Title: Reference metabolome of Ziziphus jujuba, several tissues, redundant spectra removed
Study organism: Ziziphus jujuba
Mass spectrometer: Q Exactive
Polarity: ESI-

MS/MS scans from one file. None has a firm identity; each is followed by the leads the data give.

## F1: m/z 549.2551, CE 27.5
59.0138:169 "C2H3O2-"
61.9883:77
71.0139:90 "C3H3O2-"
133.0297:312 "C8H5O2-"
135.0455:133 "C8H7O2-"
161.0247:999 "C9H5O3-"
179.0352:100 "C9H7O4-"
204.0669:81
463.2548:124 "C22H39O10- (loss of C3H2O3)"
505.2653:233 "C24H41O11- (loss of CO2)"
Call: Best ion formula, uncertain: C25H41O13-. The call may need more than this one scan.

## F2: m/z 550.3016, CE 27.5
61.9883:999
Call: Best ion formula, uncertain: C29H44NO9-.

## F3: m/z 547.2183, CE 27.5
59.0138:108 "C2H3O2-"
133.0297:323 "C8H5O2-"
135.0454:575 "C8H7O2-"
161.0246:999 "C9H5O3-"
177.0559:216 "C10H9O3-"
179.0351:745 "C9H7O4-"
221.0455:324 "C11H9O5-"
251.0559:343 "C12H11O6-"
281.0666:579 "C13H13O7-"
341.0877:562 "C15H17O9-"
Call: [M-H]- of C28H36O11; a weak lead is CC1=CC(=O)CC(C)(C)C1(O)C=CC(C)OC1OC(COC(=O)C=Cc2ccc(O)c(O)c2)C(O)C(O)C1O or something close to it.
Candidates for C28H36O11 [M-H]-, with the chance of each: CC1=CC(=O)CC(C)(C)C1(O)C=CC(C)OC1OC(COC(=O)C=Cc2ccc(O)c(O)c2)C(O)C(O)C1O (20%) | CC(=O)C=CC1=C(C)C(O)C(OC2OC(COC(=O)C=Cc3ccc(O)c(O)c3)C(O)C(O)C2O)CC1(C)C (16%) | other (64%)

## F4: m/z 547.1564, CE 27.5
59.0138:131 "C2H3O2-"
71.0139:179 "C3H3O2-"
87.0089:312 "C3H3O3-"
111.0090:91 "C5H3O3-"
115.0039:580 "C4H3O4-"
139.0040:166
157.0145:276 "C6H5O5-"
175.0250:999 "C6H7O6-"
371.1245:104 "C19H19N2O6- (loss of C6H8O6)"
485.1571:86 "C24H25N2O9- (loss of CH2O3)"
Call: Best ion formula, uncertain: C25H27N2O12-.

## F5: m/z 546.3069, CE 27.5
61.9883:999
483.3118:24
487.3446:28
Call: Candidate ion formulas, none certain: C30H44NO8-, score 0.85.

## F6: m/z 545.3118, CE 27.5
59.0138:44 "C2H3O2-"
61.9883:114
71.0139:6 "C3H3O2-"
85.0298:7 "C4H5O2-"
391.2659:6 "C27H35O2- (loss of C4H10O6)"
485.3139:8
499.3060:28 "C30H43O6- (loss of CH2O2)"
501.3221:104 "C30H45O6- (loss of CO2)"
502.3250:22
545.3115:999 "C31H45O8- precursor"
Call: Best ion formula, uncertain: C31H45O8-.

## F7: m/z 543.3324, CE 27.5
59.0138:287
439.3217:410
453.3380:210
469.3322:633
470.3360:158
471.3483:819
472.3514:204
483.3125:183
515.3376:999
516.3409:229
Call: Mass differences fit CO to 515.3376, C2H4O2 to 483.3125, C2H2O3 to 469.3322. Low-mass fragments fit 59.0138 C2H3O2-.

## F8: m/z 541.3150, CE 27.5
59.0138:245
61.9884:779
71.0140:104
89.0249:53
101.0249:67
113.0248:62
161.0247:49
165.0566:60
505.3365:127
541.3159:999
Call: Low-mass fragments fit 113.0248 C5H5O3-, 101.0249 C4H5O3-, 89.0249 C3H5O3-, 71.0140 C3H3O2-, 59.0138 C2H3O2-.

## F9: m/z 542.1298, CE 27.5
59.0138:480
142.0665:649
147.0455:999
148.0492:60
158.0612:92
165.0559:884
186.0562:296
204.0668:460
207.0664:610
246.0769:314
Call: Low-mass fragments fit 142.0665 C10H8N-, 59.0138 C2H3O2-.

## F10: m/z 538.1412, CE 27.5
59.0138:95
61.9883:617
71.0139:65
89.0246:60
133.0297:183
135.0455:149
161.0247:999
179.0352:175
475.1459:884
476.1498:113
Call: Low-mass fragments fit 89.0246 C3H5O3-, 71.0139 C3H3O2-, 59.0138 C2H3O2-. Candidate ion formulas, none certain: C24H29ClN3O7S-, score 0.14.

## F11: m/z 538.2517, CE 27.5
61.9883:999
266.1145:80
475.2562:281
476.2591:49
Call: Not annotated.

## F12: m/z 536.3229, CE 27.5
59.0138:52 "C2H3O2-"
61.9883:999
501.3214:22
Call: Best ion formula, uncertain: C29H46NO8-.

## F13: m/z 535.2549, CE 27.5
59.0138:41 "C2H3O2-"
61.9883:55
71.0139:35
101.0246:25
117.0349:254 "C8H5O-"
119.0505:87 "C8H7O-"
145.0298:999 "C9H5O2-"
146.0332:58
163.0404:90 "C9H7O3-"
535.2531:618 "C28H39O10- precursor"
Call: Best ion formula, uncertain: C28H39O10-.

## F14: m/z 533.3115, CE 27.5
59.0138:155 "C2H3O2-"
61.9883:746
319.2278:480 "C20H31O3-"
385.2749:248 "C25H37O3- (loss of C5H8O5)"
399.2901:177 "C26H39O3- (loss of C4H6O5)"
425.3067:141 "C28H41O3- (loss of C2H4O5)"
432.2882:999 "C26H40O5-•"
433.2917:164
487.3066:566 "C29H43O6- (loss of CH2O2)"
533.3113:470 "C30H45O8- precursor"
Call: Best ion formula, uncertain: C30H45O8-.

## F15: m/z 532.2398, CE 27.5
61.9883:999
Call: Best ion formula, uncertain: C24H38NO12-.

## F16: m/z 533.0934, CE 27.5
59.0138:87 "C2H3O2-"
227.0351:264 "C13H7O4-"
229.0506:98 "C13H9O4-"
255.0298:616
256.0345:84
284.0326:808 "C15H8O6-•"
285.0402:999 "C15H9O6-"
286.0437:100
489.1038:545 "C23H21O12- (loss of CO2)"
490.1072:109
Call: [M-H]- of C24H22O14; a weak lead is UNII-Y21Y84KXUM, O=C(O)CC(=O)OCC1OC(Oc2c(-c3ccc(O)cc3)oc3cc(O)cc(O)c3c2=O)C(O)C(O)C1O or something close to it. Likely class: Flavonoids.
Candidates for C24H22O14 [M-H]-, with the chance of each: UNII-Y21Y84KXUM, O=C(O)CC(=O)OCC1OC(Oc2c(-c3ccc(O)cc3)oc3cc(O)cc(O)c3c2=O)C(O)C(O)C1O (35%) | O=C(O)CC(=O)OC1C(CO)OC(Oc2c(-c3ccc(O)cc3)oc3cc(O)cc(O)c3c2=O)C(O)C1O (8%) | O=C(O)CC(=O)OC1C(O)C(CO)OC(Oc2c(-c3ccc(O)cc3)oc3cc(O)cc(O)c3c2=O)C1O (7%) | other (50%)

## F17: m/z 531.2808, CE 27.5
59.0138:500 "C2H3O2-"
61.9884:149
71.0139:48 "C3H3O2-"
97.0297:58 "C5H5O2-"
111.0818:60 "C7H11O-"
113.0247:45 "C5H5O3-"
197.1186:139 "C11H17O3-"
291.1970:182 "C18H27O3-"
309.2074:999 "C18H29O4-"
310.2110:124
Call: Best ion formula, uncertain: C26H43O11-.

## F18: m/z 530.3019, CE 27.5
61.9883:63
78.9591:187
113.0246:54 "C5H5O3-"
224.0694:83
255.2329:999 "C16H31O2-"
256.2361:107
280.2368:94
480.3096:772
481.3134:124
530.3043:219 "C24H50ClNO7P- precursor"
Call: Likely the lipid LPC 16:0 (C24H50NO7P, [M+Cl]-).

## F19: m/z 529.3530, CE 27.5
59.0138:999 "C2H3O2-"
61.9884:109
469.3308:30
529.3513:52 "C32H49O6- precursor"
Call: Best ion formula, uncertain: C32H49O6-.

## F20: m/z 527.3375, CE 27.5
59.0138:999 "C2H3O2-"
423.3270:457 "C29H43O2- (loss of C3H4O4)"
424.3301:93
467.3170:51 "C30H43O4- (loss of C2H4O2)"
527.3382:214 "C32H47O6- precursor"
Call: Ion C32H47O6-, likely [M-H]- of C32H48O6; structure open.
Candidates for C32H48O6 [M-H]-, with the chance of each: CC(=O)OC1CC2(C)C3CC(O)C4(C)C(C(C)CCC=C(C)C(=O)O)CCC4(C)C3=CCC2C(C)(C)C1=O (12%) | other (88%)

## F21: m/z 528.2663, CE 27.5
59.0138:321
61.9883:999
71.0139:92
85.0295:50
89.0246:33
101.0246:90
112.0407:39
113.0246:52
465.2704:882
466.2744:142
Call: Candidate ion formulas, none certain: C22H42NO13-, score 0.79. If C22H42NO13-: assigned ions: 113.0246 C5H5O3-, 101.0246 C4H5O3-, 85.0295 C4H5O2-, 71.0139 C3H3O2-, 59.0138 C2H3O2-.

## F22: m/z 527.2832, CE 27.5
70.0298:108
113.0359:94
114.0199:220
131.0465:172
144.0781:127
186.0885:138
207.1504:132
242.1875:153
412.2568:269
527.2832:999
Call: Candidate ion formulas, none certain: C23H39N6O8-, score 0.61. If C23H39N6O8-: main product ions: 412.2568 C19H34N5O5-, 242.1875 C12H24N3O2-, 207.1504 C12H19N2O-, 186.0885 C7H12N3O3-, 144.0781 C5H10N3O2-, 131.0465 C4H7N2O3-, 114.0199 C4H4NO3-, 113.0359 C4H5N2O2-, 70.0298 C3H4NO-.

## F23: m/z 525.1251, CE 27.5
59.0138:29
60.9931:142 "CHO3-"
61.9883:83
88.9882:999 "C2HO4-"
161.0248:20
273.0765:28
Call: Best ion formula, uncertain: C23H25O14-.

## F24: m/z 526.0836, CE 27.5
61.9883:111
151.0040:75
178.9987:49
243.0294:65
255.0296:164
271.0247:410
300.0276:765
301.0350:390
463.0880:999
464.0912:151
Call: Candidate ion formulas, none certain: C25H21ClN3O6S-, score 0.16.

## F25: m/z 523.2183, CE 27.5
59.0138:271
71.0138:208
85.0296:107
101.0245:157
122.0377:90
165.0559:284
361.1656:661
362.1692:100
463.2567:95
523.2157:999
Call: Mass differences fit C6H10O5 to 361.1656. Candidate ion formulas, none certain: C26H35O11-, score 0.88. If right, neutral C26H36O11, [M-H]-. If C26H35O11-: main product ions: 361.1656 C20H25O6-, 165.0559 C9H9O3-, 101.0245 C4H5O3-, 85.0296 C4H5O2-, 71.0138 C3H3O2-, 59.0138 C2H3O2-. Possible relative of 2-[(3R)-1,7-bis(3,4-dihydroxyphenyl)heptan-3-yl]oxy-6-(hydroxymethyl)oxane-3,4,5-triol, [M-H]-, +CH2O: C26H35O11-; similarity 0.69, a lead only.

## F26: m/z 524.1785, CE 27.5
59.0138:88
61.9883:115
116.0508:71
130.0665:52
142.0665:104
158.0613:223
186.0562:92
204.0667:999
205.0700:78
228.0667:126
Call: Low-mass fragments fit 142.0665 C10H8N-, 130.0665 C9H8N-, 116.0508 C8H6N-, 59.0138 C2H3O2-. Candidate ion formulas, none certain: C21H34NO12S-, score 0.42.

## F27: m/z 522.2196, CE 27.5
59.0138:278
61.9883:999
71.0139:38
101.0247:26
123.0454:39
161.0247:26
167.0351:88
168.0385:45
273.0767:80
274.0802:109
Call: Low-mass fragments fit 59.0138 C2H3O2-.

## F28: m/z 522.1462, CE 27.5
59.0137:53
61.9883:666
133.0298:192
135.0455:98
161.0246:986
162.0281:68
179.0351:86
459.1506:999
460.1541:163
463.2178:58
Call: Low-mass fragments fit 59.0137 C2H3O2-. Candidate ion formulas, none certain: C24H29ClN3O6S-, score 0.16.

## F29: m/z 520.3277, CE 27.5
59.0138:68 "C2H3O2-"
61.9883:999
Call: Best ion formula, uncertain: C29H46NO7-.

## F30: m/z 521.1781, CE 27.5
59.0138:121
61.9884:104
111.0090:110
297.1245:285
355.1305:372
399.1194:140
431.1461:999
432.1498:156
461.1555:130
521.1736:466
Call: Low-mass fragments fit 111.0090 C5H3O3-, 59.0138 C2H3O2-. Candidate ion formulas, none certain: C24H29N2O11-, score 0.28; C25H33N2O6S2-, score 0.26.

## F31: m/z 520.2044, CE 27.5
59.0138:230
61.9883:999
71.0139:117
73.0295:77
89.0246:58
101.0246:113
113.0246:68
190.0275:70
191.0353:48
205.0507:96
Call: Low-mass fragments fit 113.0246 C5H5O3-, 101.0246 C4H5O3-, 89.0246 C3H5O3-, 73.0295 C3H5O2-, 71.0139 C3H3O2-, 59.0138 C2H3O2-. Candidate ion formulas, none certain: C22H34NO13-, score 0.14.

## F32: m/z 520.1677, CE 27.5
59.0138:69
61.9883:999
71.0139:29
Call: Low-mass fragments fit 59.0138 C2H3O2-. Candidate ion formulas, none certain: C21H30NO14-, score 0.42.

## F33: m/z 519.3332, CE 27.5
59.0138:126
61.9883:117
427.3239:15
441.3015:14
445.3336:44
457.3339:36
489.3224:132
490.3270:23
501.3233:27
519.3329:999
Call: Mass differences fit H2O to 501.3233, C2H2O3 to 445.3336. Low-mass fragments fit 59.0138 C2H3O2-.

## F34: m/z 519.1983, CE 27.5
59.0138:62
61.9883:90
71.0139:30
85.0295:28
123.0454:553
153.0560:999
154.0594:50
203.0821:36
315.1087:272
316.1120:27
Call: Low-mass fragments fit 153.0560 C8H9O3-, 123.0454 C7H7O2-, 59.0138 C2H3O2-. Candidate ion formulas, none certain: C25H31N2O10-, score 0.39.
